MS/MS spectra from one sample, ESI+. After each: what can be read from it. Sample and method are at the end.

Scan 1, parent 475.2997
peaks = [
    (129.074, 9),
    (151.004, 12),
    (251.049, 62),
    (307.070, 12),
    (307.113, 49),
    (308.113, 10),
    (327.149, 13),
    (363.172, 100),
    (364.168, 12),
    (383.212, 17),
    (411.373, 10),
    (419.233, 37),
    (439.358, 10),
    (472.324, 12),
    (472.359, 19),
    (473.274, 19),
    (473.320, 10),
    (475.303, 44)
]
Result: Tentative composition C28H44O4P+. This scan alone may not settle the call. RT = 7.1 min

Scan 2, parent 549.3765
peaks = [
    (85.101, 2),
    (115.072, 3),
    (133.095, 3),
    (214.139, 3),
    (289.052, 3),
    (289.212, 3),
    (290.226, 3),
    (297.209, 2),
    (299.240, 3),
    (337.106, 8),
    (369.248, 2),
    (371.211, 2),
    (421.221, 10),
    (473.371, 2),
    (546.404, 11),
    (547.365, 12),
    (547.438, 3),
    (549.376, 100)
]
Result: Tentative composition C32H53O7+. This scan alone may not settle the call. RT = 7.1 min

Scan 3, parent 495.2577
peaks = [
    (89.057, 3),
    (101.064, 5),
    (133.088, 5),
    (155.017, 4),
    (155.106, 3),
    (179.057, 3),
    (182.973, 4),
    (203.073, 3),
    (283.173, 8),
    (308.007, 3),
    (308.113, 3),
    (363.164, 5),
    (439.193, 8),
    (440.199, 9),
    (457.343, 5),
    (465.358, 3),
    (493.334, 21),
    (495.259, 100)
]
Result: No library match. No confident formula. Losses from the precursor: C4H8 to 439.193. RT = 7.2 min

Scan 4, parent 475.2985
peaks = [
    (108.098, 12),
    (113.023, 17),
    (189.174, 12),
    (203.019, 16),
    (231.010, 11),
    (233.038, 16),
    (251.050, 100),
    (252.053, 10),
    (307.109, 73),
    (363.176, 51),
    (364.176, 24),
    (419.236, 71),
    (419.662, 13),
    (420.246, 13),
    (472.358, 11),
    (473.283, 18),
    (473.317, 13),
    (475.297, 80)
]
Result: Tentative composition C28H44O4P+. RT = 7.2 min

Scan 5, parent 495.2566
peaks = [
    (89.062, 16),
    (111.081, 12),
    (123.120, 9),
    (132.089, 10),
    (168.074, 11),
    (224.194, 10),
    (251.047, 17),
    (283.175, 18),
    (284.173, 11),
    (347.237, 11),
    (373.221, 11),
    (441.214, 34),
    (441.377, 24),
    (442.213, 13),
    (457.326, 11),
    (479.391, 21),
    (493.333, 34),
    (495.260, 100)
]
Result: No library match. No confident formula. Fragments with one fitting formula: 111.081 C7H11O+. RT = 7.2 min

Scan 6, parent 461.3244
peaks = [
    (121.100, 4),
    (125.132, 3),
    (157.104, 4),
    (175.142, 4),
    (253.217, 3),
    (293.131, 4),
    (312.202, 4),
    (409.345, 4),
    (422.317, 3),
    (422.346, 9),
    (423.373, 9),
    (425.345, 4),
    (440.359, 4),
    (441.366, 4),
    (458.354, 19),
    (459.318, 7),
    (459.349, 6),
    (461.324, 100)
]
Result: Tentative composition C28H45O5+. This scan alone may not settle the call. RT = 7.2 min

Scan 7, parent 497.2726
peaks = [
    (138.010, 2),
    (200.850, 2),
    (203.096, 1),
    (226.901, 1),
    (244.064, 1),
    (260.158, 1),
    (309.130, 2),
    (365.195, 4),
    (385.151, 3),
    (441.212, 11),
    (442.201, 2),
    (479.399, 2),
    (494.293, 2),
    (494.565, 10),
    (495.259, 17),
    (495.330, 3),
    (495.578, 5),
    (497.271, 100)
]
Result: Tentative composition C28H42NaO4S+. This scan alone may not settle the call. RT = 7.2 min

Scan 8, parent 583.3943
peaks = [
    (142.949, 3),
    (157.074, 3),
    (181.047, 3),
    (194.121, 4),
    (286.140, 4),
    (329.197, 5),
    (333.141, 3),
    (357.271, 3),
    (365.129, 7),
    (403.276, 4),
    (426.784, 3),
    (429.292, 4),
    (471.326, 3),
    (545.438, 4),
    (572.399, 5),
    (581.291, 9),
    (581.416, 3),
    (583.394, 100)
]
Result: Tentative composition C34H56NaO6+. Another ion of the same compound would help confirm this. RT = 7.2 min

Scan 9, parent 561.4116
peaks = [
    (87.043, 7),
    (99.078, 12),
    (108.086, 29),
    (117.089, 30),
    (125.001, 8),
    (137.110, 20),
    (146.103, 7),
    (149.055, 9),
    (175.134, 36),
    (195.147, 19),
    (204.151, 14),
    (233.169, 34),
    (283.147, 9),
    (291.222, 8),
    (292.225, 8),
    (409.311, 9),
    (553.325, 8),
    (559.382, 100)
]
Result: Tentative composition C34H57O6+. This scan alone may not settle the call. Some main peaks are unassigned, so the spectrum may be mixed. RT = 7.2 min

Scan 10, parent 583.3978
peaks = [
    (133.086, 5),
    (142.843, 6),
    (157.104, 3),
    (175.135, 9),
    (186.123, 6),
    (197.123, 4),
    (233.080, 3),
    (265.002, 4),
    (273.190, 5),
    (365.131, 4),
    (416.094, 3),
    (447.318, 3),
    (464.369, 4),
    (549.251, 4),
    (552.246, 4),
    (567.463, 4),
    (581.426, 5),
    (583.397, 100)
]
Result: Tentative composition C34H56NaO6+. Another ion of the same compound would help confirm this. RT = 7.3 min

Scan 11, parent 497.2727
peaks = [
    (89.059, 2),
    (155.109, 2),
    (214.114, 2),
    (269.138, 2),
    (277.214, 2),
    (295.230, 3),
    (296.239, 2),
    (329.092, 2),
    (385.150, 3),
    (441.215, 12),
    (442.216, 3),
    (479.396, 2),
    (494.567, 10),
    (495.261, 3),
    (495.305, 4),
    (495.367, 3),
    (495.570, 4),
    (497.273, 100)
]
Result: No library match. No confident formula. Fragments with one fitting formula: 89.059 C4H9O2+. RT = 7.3 min

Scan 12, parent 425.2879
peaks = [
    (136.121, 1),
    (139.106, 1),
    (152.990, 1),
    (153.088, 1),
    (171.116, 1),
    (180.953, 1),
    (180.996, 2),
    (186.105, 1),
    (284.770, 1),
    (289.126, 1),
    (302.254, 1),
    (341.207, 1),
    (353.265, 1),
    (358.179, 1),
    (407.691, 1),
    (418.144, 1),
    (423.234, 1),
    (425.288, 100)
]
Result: Tentative composition C22H42NaO6+. This scan alone may not settle the call. RT = 7.3 min

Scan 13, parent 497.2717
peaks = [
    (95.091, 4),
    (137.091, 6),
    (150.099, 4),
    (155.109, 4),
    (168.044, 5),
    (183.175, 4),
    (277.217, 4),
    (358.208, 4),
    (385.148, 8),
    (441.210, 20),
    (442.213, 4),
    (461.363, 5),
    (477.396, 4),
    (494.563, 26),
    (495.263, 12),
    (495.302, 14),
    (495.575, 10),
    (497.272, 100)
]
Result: Tentative composition C28H42NaO4S+. This scan alone may not settle the call. RT = 7.3 min

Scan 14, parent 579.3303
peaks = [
    (145.005, 12, "C5H6O3P+"),
    (152.995, 12, "C3H6O5P+"),
    (162.978, 12),
    (180.990, 53, "C4H6O6P+"),
    (188.995, 22, "C6H6O5P+"),
    (191.009, 9, "C6H8O5P+"),
    (207.006, 11, "C6H8O6P+"),
    (216.990, 23, "C7H6O6P+"),
    (219.008, 11),
    (235.001, 52),
    (237.054, 11, "C15H9O3+"),
    (244.985, 22, "C8H6O7P+"),
    (262.996, 100),
    (319.059, 13),
    (449.194, 44, "C20H34O9P+"),
    (505.258, 32, "C24H42O9P+"),
    (523.266, 18, "C24H44O10P+"),
    (579.329, 57, "C28H52O10P+ (precursor)")
]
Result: Tentative composition C28H52O10P+. RT = 7.3 min

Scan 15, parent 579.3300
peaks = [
    (145.005, 13, "C5H6O3P+"),
    (152.995, 17, "C3H6O5P+"),
    (180.990, 60, "C4H6O6P+"),
    (188.995, 22, "C6H6O5P+"),
    (207.006, 11, "C6H8O6P+"),
    (216.990, 22, "C7H6O6P+"),
    (235.001, 58, "C7H8O7P+"),
    (237.052, 11, "C8H14O6P+"),
    (244.985, 26, "C8H6O7P+"),
    (262.996, 100),
    (263.999, 12),
    (319.058, 15),
    (375.121, 12),
    (449.194, 57, "C20H34O9P+"),
    (450.198, 11),
    (505.255, 37, "C24H42O9P+"),
    (523.269, 18),
    (579.331, 77, "C28H52O10P+ (precursor)")
]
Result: Tentative composition C28H52O10P+. RT = 7.3 min

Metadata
Species: Homo sapiens
Acquired on: maXis
Material: feces
Study: Danone fermentation study
Repository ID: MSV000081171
